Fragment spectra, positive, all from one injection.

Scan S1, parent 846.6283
strong (>30%): 184.072
medium (5-30%): 141.101 149.135 185.079 221.084 578.516 [C36H68NO4+] 756.539 781.559 782.568 785.560 787.576 789.508 844.614 846.626 [C48H90NNaO7P+ (precursor)]
Tentative composition C48H90NNaO7P+. Another ion of the same compound would help confirm this. Confidence 0.71. Eluted at 10.9 min.

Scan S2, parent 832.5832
strong (>30%): 184.073
medium (5-30%): 86.094 146.981 625.515 [C34H74O7P+] 647.498 [C36H72O7P+] 649.514 [C36H74O7P+] 650.515 771.483 773.507 774.494 832.579 [C48H83NO8P+ (precursor)]
weak (<5%): 99.121 627.533 830.556
Likely formula C48H82NO8P ([M+H]+, ion C48H83NO8P+). Class: Glycerophospholipids. This scan alone may not settle the call. Confidence 0.92. Eluted at 10.6 min.

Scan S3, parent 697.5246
strong (>30%): 184.072 337.274 514.456 638.444
medium (5-30%): 263.233 [C13H31N2O3+] 266.283 [C18H36N+] 338.274 339.289 515.464 559.508 639.452 653.316 655.311 694.610
Tentatively the lipid SM 32:1;O2 (C37H75N2O6P, [M+Na]+). This scan alone may not settle the call. Confidence 0.69. Eluted at 10.4 min.

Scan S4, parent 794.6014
strong (>30%): 184.073
medium (5-30%): 146.982 185.075 733.514 734.515 735.525 792.589 794.597 [C46H85NO7P+ (precursor)]
weak (<5%): 587.534 589.556 609.528 736.525 737.548 [C43H78O7P+]
Tentative composition C46H85NO7P+. Confidence 0.63. Eluted at 10.8 min.

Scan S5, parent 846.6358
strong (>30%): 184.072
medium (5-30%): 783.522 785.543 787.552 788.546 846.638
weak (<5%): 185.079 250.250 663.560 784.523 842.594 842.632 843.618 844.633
Tentative composition C50H89NO7P+. Eluted at 10.2 min.

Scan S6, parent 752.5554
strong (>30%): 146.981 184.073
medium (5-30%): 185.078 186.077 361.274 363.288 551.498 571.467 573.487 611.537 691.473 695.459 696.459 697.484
Ion formula C43H79NO7P+; adduct and structure open. Eluted at 10.7 min.

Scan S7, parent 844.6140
strong (>30%): 184.073
medium (5-30%): 146.981 185.078 659.539 661.560 783.523 784.526 785.543 [C45H79NaO7P+] 787.557 842.595 844.619 [C48H88NNaO7P+ (precursor)]
weak (<5%): 162.951 639.560 660.530
Tentative composition C48H88NNaO7P+. Confidence 0.52. Eluted at 10.3 min.

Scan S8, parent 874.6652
strong (>30%): 184.073 536.505 [C34H66NO3+]
medium (5-30%): 145.052 146.984 [C4H4O4P+] 264.270 506.489 518.492 [C34H64NO2+] 519.497 698.549 [C40H77NO6P+] 813.569 860.608 871.622 872.650 874.675 [C52H93NO7P+ (precursor)]
Likely the lipid PC O-44:7 (C52H92NO7P, [M+H]+). Confidence 0.74. Eluted at 10.3 min.

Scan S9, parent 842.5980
strong (>30%): 184.072
medium (5-30%): 135.120 185.076 264.268 [C18H34N+] 370.230 641.579 733.503 783.524 787.559 [C45H81NaO7P+] 838.629 838.770 839.631 840.633 842.593
Tentative composition C48H86NNaO7P+. Another ion of the same compound would help confirm this. Confidence 0.84. Eluted at 10.6 min.

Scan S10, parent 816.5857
strong (>30%): 184.073
medium (5-30%): 146.979 633.523 757.512 [C43H75NaO7P+] 758.521 759.521 814.632 816.583 [C46H84NNaO7P+ (precursor)]
weak (<5%): 185.075
Tentative composition C46H84NNaO7P+. Class: Glycerophospholipids. Confidence 0.85. Eluted at 10.2 min.

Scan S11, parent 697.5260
strong (>30%): 264.268 [C18H34N+]
medium (5-30%): 252.269 [C17H34N+] 265.271 282.278 [C18H36NO+] 337.272 502.496 [C32H65NNaO+] 520.507 682.558
weak (<5%): 264.312 490.501 504.511 521.510
Likely the lipid SM 32:1;O2 (C37H75N2O6P, [M+Na]+). This scan alone may not settle the call. Confidence 0.86. Eluted at 10.9 min.

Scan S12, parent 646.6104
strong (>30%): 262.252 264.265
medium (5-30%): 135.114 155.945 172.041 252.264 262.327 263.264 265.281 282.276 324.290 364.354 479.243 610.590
Ion formula C42H80NO3+; adduct and structure open. This scan alone may not settle the call. Some main peaks are unassigned, so the spectrum may be mixed. Eluted at 10.9 min.

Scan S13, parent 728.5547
strong (>30%): 184.073 337.272 [C21H37O3+] 339.287 585.522 [C39H69O3+]
medium (5-30%): 146.982 338.277 340.289 390.275 [C20H41NO4P+] 392.287 542.488 543.490 545.451 669.446 670.447
Tentative composition C41H79NO7P+. Confidence 0.80. Eluted at 10.4 min.

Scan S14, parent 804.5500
strong (>30%): 184.073
medium (5-30%): 146.982 621.485 [C34H70O7P+] 625.516 745.463 745.510 746.485 747.479 800.658 804.550 [C46H79NO8P+ (precursor)]
weak (<5%): 164.987 743.494 747.606 802.585
Likely the lipid PC 38:7 (C46H78NO8P, [M+H]+). Confidence 0.74. Eluted at 10.7 min.

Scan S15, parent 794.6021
strong (>30%): 184.073
medium (5-30%): 146.982 185.075 733.513 734.518 735.529 792.586 794.602 [C46H85NO7P+ (precursor)]
weak (<5%): 587.542 [C39H71O3+] 609.525 [C41H69O3+] 736.529
Tentative composition C46H85NO7P+. Class: Glycerophospholipids. Confidence 0.63. Eluted at 10.5 min.

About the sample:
Sample origin: Homo sapiens
Mass spectrometer: maXis
Study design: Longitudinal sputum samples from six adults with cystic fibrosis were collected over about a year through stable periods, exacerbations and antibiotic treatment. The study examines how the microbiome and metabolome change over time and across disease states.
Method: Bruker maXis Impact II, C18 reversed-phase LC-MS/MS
Extract: ethyl acetate and methanol
Material: sputum
Clinical group: cystic fibrosis
Dataset: Longitudinal CF Sputum Samples
Tags: Cystic Fibrosis
